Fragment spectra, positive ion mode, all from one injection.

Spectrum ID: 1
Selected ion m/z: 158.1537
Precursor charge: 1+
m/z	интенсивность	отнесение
55.9348	2
57.0339	1
57.0703	10	C4H9+
76.9330	2
97.0074	2
102.0912	44	C5H12NO+ (loss of C4H8)
103.0943	1
106.9918	3
116.1069	1
117.9592	6
125.0023	4
128.9505	2
135.9451	1
135.9696	1
146.9610	1
158.1537	100	C9H20NO+ (precursor)
END
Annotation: C9H20NO+; most likely C9H19NO as [M+H]+. No structure assigned. This scan alone may not settle the call. (p = 0.87). Observed at 275 s.

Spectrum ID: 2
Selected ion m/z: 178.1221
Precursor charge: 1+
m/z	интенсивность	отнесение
58.0654	5	C3H8N+
84.9371	2
88.0213	3
91.0539	6	C7H7+ (loss of C4H9NO)
94.0650	2	C6H8N+ (loss of C5H8O)
96.9375	2
102.9479	3
109.0647	6	C7H9O+ (loss of C4H7N)
114.9477	2
119.0491	12	C8H7O+ (loss of C3H9N)
119.0852	3	C9H11+ (loss of C2H5NO)
136.1120	8	C9H14N+ (loss of C2H2O)
137.0957	6	C9H13O+ (loss of C2H3N)
137.9642	2
140.9505	3
150.1271	2	C10H16N+ (loss of CO)
155.9740	12
178.1222	100	C11H16NO+ (precursor)
END
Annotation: Composition C11H16NO+; not identified further. (p = 0.98). Observed at 278 s.

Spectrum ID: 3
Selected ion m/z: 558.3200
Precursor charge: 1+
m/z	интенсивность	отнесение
70.9912	4
80.9475	5
83.8736	5
86.0914	4
86.0964	23	C5H12N+
91.0543	5	C7H7+
104.1067	100	C5H14NO+
119.0849	5	C9H11+
146.9813	7
184.0731	6	C5H15NO4P+
499.2368	14
END
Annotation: Tentatively the lipid PC 20:4 (C28H48NO8P, [M+H]+). This ion alone may not settle the call. (p = 0.51). Observed at 287 s.

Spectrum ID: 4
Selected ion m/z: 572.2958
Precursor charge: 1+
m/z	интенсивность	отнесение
86.0964	19	C5H12N+
104.1068	100	C5H14NO+
146.9818	6	C2H5NaO4P+
170.1464	3
184.0730	13
389.2307	12	C23H33O5+
513.2199	15	C23H39NaO9P+ (loss of C3H9N)
572.2984	4	C26H48NNaO9P+ (precursor)
END
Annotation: Best ion formula, uncertain: C26H48NNaO9P+. (p = 0.56). Observed at 277 s.

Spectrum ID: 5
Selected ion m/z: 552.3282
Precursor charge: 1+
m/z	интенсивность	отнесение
60.0811	4
86.0964	18	C5H12N+
104.1068	88	C5H14NO+
124.9995	7	C2H6O4P+
184.0730	100	C5H15NO4P+
534.3175	9	C26H49NO8P+ (loss of H2O)
552.3312	3	C26H51NO9P+ (precursor)
END
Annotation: Tentatively the lipid LPC 18:2;O2 (C26H50NO9P, [M+H]+). (p = 0.91). Observed at 260 s.

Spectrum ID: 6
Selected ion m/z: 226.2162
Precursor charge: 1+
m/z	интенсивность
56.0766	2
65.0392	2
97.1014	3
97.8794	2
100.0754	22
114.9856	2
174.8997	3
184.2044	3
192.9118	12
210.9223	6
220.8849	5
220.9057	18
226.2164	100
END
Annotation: Composition C14H28NO+; not identified further. This scan alone may not settle the call. Observed at 264 s.

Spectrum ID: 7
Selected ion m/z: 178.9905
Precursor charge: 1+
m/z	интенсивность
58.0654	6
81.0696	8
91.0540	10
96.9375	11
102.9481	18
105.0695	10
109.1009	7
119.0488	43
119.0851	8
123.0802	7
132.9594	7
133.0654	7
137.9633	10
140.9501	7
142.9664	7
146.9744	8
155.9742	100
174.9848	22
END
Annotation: Reads as inorganic or metal-containing ion. (p = 0.80). Observed at 262 s.

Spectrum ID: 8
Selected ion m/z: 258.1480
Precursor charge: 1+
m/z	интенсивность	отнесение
53.0565	3
80.9250	4
88.0595	4
103.1034	4
135.0039	4
140.0680	10
145.0527	6
183.1039	5
198.1277	4	C14H16N+ (loss of C2H4O2)
212.1432	7	C15H18N+ (loss of CH2O2)
240.1376	100	C16H18NO+ (loss of H2O)
241.1414	7
253.8811	5
258.1493	47	C16H20NO2+ (precursor)
END
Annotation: C16H20NO2+; most likely C16H19NO2 as [M+H]+. No structure assigned. (p = 0.73). Observed at 296 s.

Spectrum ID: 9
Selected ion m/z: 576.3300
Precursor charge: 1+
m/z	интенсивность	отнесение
70.0653	5	C4H8N+
86.0963	23	C5H12N+
104.1068	100	C5H14NO+
184.0729	92	C5H15NO4P+
226.0520	5
371.4381	5
540.3996	6
END
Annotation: C28H51NO9P+; most likely C28H50NO9P as [M+H]+. No structure assigned. Class: Glycerophospholipids. (p = 0.96). Observed at 283 s.

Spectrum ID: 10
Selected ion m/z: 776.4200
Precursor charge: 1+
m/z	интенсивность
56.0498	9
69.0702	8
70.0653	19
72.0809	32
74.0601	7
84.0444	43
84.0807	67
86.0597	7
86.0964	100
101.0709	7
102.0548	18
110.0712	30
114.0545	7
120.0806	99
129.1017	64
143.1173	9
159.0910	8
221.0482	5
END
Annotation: By mass alone: 159.0910 C10H11N2+, 143.1173 C7H15N2O+, 129.1017 C6H13N2O+, 120.0806 C8H10N+, 114.0545 C5H8NO2+, 110.0712 C5H8N3+, 102.0548 C4H8NO2+, 101.0709 C4H9N2O+, 86.0964 C5H12N+, 86.0597 C4H8NO+, 84.0807 C5H10N+, 84.0444 C4H6NO+, 74.0601 C3H8NO+, 72.0809 C4H10N+, 70.0653 C4H8N+, 69.0702 C5H9+, 56.0498 C3H6N+. Often a marker: 120.0806 (phenylalanine immonium), 110.0712 (histidine immonium), 86.0964 (leucine or isoleucine immonium); isomers are possible. Observed at 262 s.

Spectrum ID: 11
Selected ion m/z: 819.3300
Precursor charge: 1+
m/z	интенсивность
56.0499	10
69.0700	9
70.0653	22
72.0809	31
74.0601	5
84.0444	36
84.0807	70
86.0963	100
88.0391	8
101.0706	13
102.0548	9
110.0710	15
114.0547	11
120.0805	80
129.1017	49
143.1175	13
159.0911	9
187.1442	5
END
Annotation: By mass alone: 159.0911 C10H11N2+, 143.1175 C7H15N2O+, 129.1017 C6H13N2O+, 120.0805 C8H10N+, 114.0547 C5H8NO2+, 110.0710 C5H8N3+, 102.0548 C4H8NO2+, 101.0706 C4H9N2O+, 88.0391 C3H6NO2+, 86.0963 C5H12N+, 84.0807 C5H10N+, 84.0444 C4H6NO+, 74.0601 C3H8NO+, 72.0809 C4H10N+, 70.0653 C4H8N+, 69.0700 C5H9+, 56.0499 C3H6N+. Often a marker: 120.0805 (phenylalanine immonium), 110.0710 (histidine immonium), 86.0963 (leucine or isoleucine immonium); isomers are possible. Observed at 261 s.

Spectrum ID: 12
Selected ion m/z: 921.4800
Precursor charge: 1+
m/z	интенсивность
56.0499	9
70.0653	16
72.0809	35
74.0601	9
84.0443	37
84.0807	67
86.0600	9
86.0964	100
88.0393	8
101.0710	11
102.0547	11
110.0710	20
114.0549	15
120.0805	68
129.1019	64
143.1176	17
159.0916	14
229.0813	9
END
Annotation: By mass alone: 159.0916 C10H11N2+, 143.1176 C7H15N2O+, 129.1019 C6H13N2O+, 120.0805 C8H10N+, 114.0549 C5H8NO2+, 110.0710 C5H8N3+, 102.0547 C4H8NO2+, 101.0710 C4H9N2O+, 88.0393 C3H6NO2+, 86.0964 C5H12N+, 86.0600 C4H8NO+, 84.0807 C5H10N+, 84.0443 C4H6NO+, 74.0601 C3H8NO+, 72.0809 C4H10N+, 70.0653 C4H8N+, 56.0499 C3H6N+. Often a marker: 120.0805 (phenylalanine immonium), 110.0710 (histidine immonium), 86.0964 (leucine or isoleucine immonium); isomers are possible. Observed at 263 s.

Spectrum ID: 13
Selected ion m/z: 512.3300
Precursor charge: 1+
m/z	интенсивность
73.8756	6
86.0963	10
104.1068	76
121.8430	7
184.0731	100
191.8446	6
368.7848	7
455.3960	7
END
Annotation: By mass alone: 104.1068 C5H14NO+, 86.0963 C5H12N+. Often a marker: 104.1068 (choline); isomers are possible. Observed at 288 s.

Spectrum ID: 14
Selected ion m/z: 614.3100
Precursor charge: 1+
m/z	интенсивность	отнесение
86.0962	30	C5H12N+
104.1068	90	C5H14NO+
152.8583	7
153.0917	6	C9H13O2+
184.0732	100	C5H15NO4P+
190.8630	6
490.0437	7
543.6945	6
END
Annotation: Best ion formula, uncertain: C30H49NO10P+. Class: Glycerophospholipids. (p = 0.90). Observed at 266 s.

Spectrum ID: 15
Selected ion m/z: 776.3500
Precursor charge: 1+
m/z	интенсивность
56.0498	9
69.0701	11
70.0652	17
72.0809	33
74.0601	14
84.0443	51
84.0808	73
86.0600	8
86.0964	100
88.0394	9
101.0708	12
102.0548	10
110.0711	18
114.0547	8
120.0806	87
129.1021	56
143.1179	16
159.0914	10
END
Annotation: By mass alone: 159.0914 C10H11N2+, 143.1179 C7H15N2O+, 129.1021 C6H13N2O+, 120.0806 C8H10N+, 114.0547 C5H8NO2+, 110.0711 C5H8N3+, 102.0548 C4H8NO2+, 101.0708 C4H9N2O+, 88.0394 C3H6NO2+, 86.0964 C5H12N+, 86.0600 C4H8NO+, 84.0808 C5H10N+, 84.0443 C4H6NO+, 74.0601 C3H8NO+, 72.0809 C4H10N+, 70.0652 C4H8N+, 69.0701 C5H9+, 56.0498 C3H6N+. Often a marker: 120.0806 (phenylalanine immonium), 110.0711 (histidine immonium), 86.0964 (leucine or isoleucine immonium); isomers are possible. Observed at 255 s.

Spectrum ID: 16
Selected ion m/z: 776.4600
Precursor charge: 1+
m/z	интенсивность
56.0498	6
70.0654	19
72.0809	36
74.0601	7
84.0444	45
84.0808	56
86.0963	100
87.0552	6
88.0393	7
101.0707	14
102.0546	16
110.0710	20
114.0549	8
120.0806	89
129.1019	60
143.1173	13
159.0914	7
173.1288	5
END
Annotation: By mass alone: 159.0914 C10H11N2+, 143.1173 C7H15N2O+, 129.1019 C6H13N2O+, 120.0806 C8H10N+, 114.0549 C5H8NO2+, 110.0710 C5H8N3+, 102.0546 C4H8NO2+, 101.0707 C4H9N2O+, 88.0393 C3H6NO2+, 87.0552 C3H7N2O+, 86.0963 C5H12N+, 84.0808 C5H10N+, 84.0444 C4H6NO+, 74.0601 C3H8NO+, 72.0809 C4H10N+, 70.0654 C4H8N+, 56.0498 C3H6N+. Often a marker: 120.0806 (phenylalanine immonium), 110.0710 (histidine immonium), 86.0963 (leucine or isoleucine immonium); isomers are possible. Observed at 259 s.

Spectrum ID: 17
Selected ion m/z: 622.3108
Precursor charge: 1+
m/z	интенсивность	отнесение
86.0966	32	C5H12N+
104.1068	100	C5H14NO+
202.2458	7
230.0358	7
240.8116	7
563.2401	16
END
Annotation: Tentatively the lipid PC 22:5;O (C30H50NO9P, [M+Na]+). (p = 0.61). Observed at 284 s.

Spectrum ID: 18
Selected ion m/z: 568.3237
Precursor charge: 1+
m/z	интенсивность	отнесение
59.0733	5
60.0812	4	C3H10N+
86.0965	18	C5H12N+
104.1068	73	C5H14NO+
124.9998	3
184.0730	100	C5H15NO4P+
525.5763	2
END
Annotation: Tentatively the lipid PC 18:1;O2 (C26H50NO10P, [M+H]+). (p = 0.84). Observed at 273 s.

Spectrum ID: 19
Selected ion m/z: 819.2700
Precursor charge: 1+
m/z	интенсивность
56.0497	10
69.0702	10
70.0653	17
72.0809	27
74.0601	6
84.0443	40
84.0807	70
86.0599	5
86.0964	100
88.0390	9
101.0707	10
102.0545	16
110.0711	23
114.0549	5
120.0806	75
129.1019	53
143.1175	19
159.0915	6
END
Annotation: By mass alone: 159.0915 C10H11N2+, 143.1175 C7H15N2O+, 129.1019 C6H13N2O+, 120.0806 C8H10N+, 110.0711 C5H8N3+, 102.0545 C4H8NO2+, 101.0707 C4H9N2O+, 88.0390 C3H6NO2+, 86.0964 C5H12N+, 84.0807 C5H10N+, 84.0443 C4H6NO+, 74.0601 C3H8NO+, 72.0809 C4H10N+, 70.0653 C4H8N+, 69.0702 C5H9+, 56.0497 C3H6N+. Often a marker: 120.0806 (phenylalanine immonium), 110.0711 (histidine immonium), 86.0964 (leucine or isoleucine immonium); isomers are possible. Observed at 262 s.

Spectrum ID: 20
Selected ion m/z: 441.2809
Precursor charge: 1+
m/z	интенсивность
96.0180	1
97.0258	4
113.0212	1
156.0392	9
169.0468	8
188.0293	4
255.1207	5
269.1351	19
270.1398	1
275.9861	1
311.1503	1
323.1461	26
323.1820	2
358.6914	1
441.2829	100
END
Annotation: Candidate ion formulas, none certain: C22H42NaO7+ (score 0.35, explains 68%). Observed at 277 s.

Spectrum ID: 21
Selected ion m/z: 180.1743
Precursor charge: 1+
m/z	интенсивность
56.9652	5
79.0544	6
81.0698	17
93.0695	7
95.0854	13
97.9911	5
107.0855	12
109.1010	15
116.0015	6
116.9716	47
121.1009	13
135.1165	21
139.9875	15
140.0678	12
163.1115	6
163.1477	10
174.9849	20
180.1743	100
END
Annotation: Best ion formula, uncertain: C12H22N+. Possibly formed in the source. Observed at 259 s.

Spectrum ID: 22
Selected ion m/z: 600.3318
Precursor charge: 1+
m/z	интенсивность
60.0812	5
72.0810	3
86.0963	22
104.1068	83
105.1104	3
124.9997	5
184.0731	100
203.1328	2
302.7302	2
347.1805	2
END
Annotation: By mass alone: 104.1068 C5H14NO+, 86.0963 C5H12N+, 60.0812 C3H10N+. Often a marker: 104.1068 (choline); isomers are possible. Observed at 283 s.

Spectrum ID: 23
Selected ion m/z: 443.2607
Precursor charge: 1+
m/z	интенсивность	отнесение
54.9593	5
96.0180	34
97.0257	30	C3H6NaO2+
113.0207	9	C3H6NaO3+
156.0391	47
169.0466	68	C6H10NaO4+
183.0621	14	C7H12NaO4+
188.0283	27
209.1148	28	C10H18NaO3+
211.0941	8	C9H16NaO4+
255.1193	9	C11H20NaO5+
269.1355	100	C12H22NaO5+
270.1401	9
308.1583	7
325.1619	10	C15H26NaO6+
355.1718	11	C16H28NaO7+ (loss of C5H12O)
443.2609	53	C21H40NaO8+ (precursor)
END
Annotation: Best ion formula, uncertain: C21H40NaO8+. This ion alone may not settle the call. (p = 0.55). Observed at 260 s.

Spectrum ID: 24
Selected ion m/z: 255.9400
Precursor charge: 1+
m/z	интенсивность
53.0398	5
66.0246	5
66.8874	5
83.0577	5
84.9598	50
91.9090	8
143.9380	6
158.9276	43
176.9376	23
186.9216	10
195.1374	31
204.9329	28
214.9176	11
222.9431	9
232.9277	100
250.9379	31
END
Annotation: Reads as inorganic or metal-containing ion. (p = 0.80). Observed at 284 s.

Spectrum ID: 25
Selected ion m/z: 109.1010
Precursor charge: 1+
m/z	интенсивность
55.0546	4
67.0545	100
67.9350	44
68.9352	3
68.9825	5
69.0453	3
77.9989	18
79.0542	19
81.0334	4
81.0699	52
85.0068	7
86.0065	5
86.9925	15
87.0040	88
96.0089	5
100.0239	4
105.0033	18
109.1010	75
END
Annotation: Composition C8H13+; not identified further. This scan alone may not settle the call. Observed at 268 s.

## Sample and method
Source: Mus musculus
Instrument: Q Exactive
Preparation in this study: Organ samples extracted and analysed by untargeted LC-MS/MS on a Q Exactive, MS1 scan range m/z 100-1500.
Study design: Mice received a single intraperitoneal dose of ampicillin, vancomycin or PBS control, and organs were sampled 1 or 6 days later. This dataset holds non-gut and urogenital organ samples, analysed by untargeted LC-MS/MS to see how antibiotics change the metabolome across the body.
Sex: female
Title: ABX 3D Mouse Plates 22-28
Accession: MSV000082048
